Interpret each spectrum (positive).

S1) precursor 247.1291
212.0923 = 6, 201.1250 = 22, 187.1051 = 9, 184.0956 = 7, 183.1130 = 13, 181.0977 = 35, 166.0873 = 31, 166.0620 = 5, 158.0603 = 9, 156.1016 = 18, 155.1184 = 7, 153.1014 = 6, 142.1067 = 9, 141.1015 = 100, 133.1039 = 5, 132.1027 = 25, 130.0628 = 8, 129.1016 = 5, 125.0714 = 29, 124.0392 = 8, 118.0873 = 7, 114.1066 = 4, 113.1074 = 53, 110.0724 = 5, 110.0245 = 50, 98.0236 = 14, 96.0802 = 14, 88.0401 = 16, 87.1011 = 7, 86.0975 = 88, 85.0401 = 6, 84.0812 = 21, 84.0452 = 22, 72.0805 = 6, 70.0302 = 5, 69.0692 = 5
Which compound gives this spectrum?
Tentatively aspartylleucine, CC(C)CC(NC(=O)C(N)CC(=O)O)C(=O)O or a related isomer (C10H18N2O5, [M+H]+). Class: Carboxylic acids and derivatives. (p = 0.58). RT = 43 s.
Peak assignments: 212.0923: C10H14NO4+ (H2O + NH3 lost) | 183.1130: C9H15N2O2+ (CH2O2 + H2O lost) | 181.0977: C9H13N2O2+ (CH6O3 lost) | 166.0873: C9H12NO2+ (CH7NO3 lost) | 158.0603: C10H8NO+ (H11NO4 lost) | 156.1016: C8H14NO2+ (C2H5NO3 lost) | 155.1184: C8H15N2O+ (C2H4O4 lost) | 132.1027: C6H14NO2+ | 129.1016: C6H13N2O+ | 125.0714: C6H9N2O+ | 124.0392: C6H6NO2+ | 118.0873: C5H12NO2+ | 113.1074: C6H13N2+ | 110.0245: C5H4NO2+ | 98.0236: C4H4NO2+ | 96.0802: C6H10N+ | 88.0401: C3H6NO2+ | 86.0975: C5H12N+ | 85.0401: C3H5N2O+ | 84.0812: C5H10N+ | 84.0452: C4H6NO+ | 72.0805: C4H10N+ | 69.0692: C5H9+
Structure candidates for C10H18N2O5 [M+H]+, most likely first: 0.58 aspartylleucine, CC(C)CC(NC(=O)C(N)CC(=O)O)C(=O)O | 0.04 Asp-Ile, CCC(C)C(NC(=O)C(N)CC(=O)O)C(=O)O | 0.38 not listed

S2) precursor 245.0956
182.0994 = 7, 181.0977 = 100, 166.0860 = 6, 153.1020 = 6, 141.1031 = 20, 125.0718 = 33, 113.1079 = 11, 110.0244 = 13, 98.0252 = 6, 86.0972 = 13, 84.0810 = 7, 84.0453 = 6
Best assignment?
Tentatively Cyclo(L-Pro-OMet), C[S+]([O-])CCC1NC(=O)C2CCCN2C1=O or a related isomer (C10H16N2O3S, [M+H]+). Class: Carboxylic acids and derivatives. (p = 0.56). RT = 38 s.
Peak assignments: 181.0977: C9H13N2O2+ (CH4OS lost) | 166.0860: C9H12NO2+ (CH5NOS lost) | 153.1020: C8H13N2O+ (C2H4O2S lost) | 141.1031: C7H13N2O+ | 125.0718: C6H9N2O+ | 113.1079: C6H13N2+ | 110.0244: C5H4NO2+ | 86.0972: C5H12N+ | 84.0810: C5H10N+ | 84.0453: C4H6NO+
Structure candidates for C10H16N2O3S [M+H]+, most likely first: 0.56 Cyclo(L-Pro-OMet), C[S+]([O-])CCC1NC(=O)C2CCCN2C1=O | 0.44 not listed

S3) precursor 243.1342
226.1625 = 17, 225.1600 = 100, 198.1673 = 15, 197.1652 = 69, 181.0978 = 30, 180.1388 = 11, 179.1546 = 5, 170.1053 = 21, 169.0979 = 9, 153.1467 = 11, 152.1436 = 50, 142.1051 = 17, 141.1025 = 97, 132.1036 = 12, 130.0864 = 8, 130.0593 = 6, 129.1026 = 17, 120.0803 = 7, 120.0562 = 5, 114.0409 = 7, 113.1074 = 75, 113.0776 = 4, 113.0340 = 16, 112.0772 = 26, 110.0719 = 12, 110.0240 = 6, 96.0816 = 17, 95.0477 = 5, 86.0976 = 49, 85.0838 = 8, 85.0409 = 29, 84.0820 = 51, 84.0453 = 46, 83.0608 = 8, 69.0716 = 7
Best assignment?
Composition C11H19N2O4+; not identified further. Another ion of the same compound would help confirm this. RT = 48 s

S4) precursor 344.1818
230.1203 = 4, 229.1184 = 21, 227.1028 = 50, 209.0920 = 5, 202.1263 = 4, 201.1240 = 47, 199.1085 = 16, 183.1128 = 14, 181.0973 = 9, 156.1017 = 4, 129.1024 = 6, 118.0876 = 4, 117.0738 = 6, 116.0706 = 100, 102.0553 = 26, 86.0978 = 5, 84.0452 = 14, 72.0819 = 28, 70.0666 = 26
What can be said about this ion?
Tentatively Glu-Val-Pro, CC(C)C(NC(=O)C(N)CCC(=O)O)C(=O)N1CCCC1C(=O)O or a related isomer (C15H25N3O6, [M+H]+). Class: Carboxylic acids and derivatives. (p = 0.56). RT = 44 s.
Peak assignments: 229.1184: C10H17N2O4+ | 227.1028: C10H15N2O4+ | 209.0920: C10H13N2O3+ | 201.1240: C9H17N2O3+ | 199.1085: C9H15N2O3+ | 183.1128: C9H15N2O2+ | 181.0973: C9H13N2O2+ | 156.1017: C8H14NO2+ | 129.1024: C6H13N2O+ | 116.0706: C5H10NO2+ | 102.0553: C4H8NO2+ | 84.0452: C4H6NO+
Structure candidates for C15H25N3O6 [M+H]+, most likely first: 0.56 Glu-Val-Pro, CC(C)C(NC(=O)C(N)CCC(=O)O)C(=O)N1CCCC1C(=O)O | 0.44 not listed

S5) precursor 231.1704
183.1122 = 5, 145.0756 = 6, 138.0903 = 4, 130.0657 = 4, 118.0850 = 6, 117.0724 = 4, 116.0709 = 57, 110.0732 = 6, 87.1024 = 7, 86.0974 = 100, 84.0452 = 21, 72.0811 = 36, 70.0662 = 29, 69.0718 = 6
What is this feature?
Tentatively H-Ile-Val-OH, CCC(C)C(N)C(=O)NC(C(=O)O)C(C)C or a related isomer (C11H22N2O3, [M+H]+). Class: Carboxylic acids and derivatives. (p = 0.58). RT = 62 s.
Peak assignments: 183.1122: C9H15N2O2+ (C2H8O lost) | 116.0709: C5H10NO2+ | 86.0974: C5H12N+ | 84.0452: C4H6NO+ | 72.0811: C4H10N+ | 70.0662: C4H8N+
Structure candidates for C11H22N2O3 [M+H]+, most likely first: 0.11 H-Ile-Val-OH, CCC(C)C(N)C(=O)NC(C(=O)O)C(C)C | 0.09 Leucylvaline, CC(C)CC(N)C(=O)NC(C(=O)O)C(C)C | 0.80 not listed

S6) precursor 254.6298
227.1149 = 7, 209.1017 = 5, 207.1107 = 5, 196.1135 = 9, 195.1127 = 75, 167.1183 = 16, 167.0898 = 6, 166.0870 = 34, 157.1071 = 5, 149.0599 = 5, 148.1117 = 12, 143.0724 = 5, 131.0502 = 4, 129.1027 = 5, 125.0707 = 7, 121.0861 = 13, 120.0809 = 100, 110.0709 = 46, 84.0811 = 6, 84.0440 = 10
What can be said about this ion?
No annotation. RT = 57 s

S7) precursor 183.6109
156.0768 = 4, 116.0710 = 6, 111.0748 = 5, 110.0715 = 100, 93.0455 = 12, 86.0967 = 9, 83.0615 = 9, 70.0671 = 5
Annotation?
No annotation. RT = 34 s

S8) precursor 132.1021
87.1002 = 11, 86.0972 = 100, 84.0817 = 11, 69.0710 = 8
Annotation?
Likely formula C6H13NO2 ([M+H]+, ion C6H14NO2+). Class: Carboxylic acids and derivatives. This scan alone may not settle the call. (p = 0.92). RT = 20 s.
Peak assignments: 86.0972: C5H12N+ (CH2O2 lost) | 84.0817: C5H10N+ (CH4O2 lost) | 69.0710: C5H9+ (CH5NO2 lost)
Structure candidates for C6H13NO2 [M+H]+, most likely first: 0.19 Leucine, CC(C)CC(N)C(=O)O | 0.06 Isoleucine, CCC(C)C(N)C(=O)O | 0.04 N-Methylvaline, CNC(C(=O)O)C(C)C | 0.71 not listed

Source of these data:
Instrument: impact HD
Sample: medium: LB; run type: medium control; extract: methanol-water (4:1)
Dataset: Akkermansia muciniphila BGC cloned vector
Tags: Gut microbiome, Akkermansia muciniphila
